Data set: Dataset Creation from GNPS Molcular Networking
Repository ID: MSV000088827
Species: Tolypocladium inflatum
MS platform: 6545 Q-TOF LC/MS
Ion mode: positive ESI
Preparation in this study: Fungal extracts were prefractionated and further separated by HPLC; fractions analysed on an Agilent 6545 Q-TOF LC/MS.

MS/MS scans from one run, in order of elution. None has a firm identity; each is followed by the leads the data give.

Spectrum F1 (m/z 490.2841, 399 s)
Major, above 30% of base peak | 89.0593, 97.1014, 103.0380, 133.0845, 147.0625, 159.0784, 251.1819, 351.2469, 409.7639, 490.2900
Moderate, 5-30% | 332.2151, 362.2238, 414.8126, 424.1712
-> Low-mass fragments fit 97.1014 C7H13+, 89.0593 C4H9O2+. Possible markers: 89.0593 (polyethylene glycol unit).

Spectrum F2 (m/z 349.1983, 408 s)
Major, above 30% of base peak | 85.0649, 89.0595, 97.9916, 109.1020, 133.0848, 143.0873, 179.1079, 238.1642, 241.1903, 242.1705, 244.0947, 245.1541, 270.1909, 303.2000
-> Low-mass fragments fit 109.1020 C8H13+, 89.0595 C4H9O2+, 85.0649 C5H9O+. Possible markers: 89.0595 (polyethylene glycol unit).

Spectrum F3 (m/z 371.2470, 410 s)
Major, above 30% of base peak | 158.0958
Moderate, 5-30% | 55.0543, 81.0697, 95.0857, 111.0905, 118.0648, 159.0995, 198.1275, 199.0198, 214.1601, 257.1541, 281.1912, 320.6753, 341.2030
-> Low-mass fragments fit 118.0648 C8H8N+, 81.0697 C6H9+, 55.0543 C4H7+.
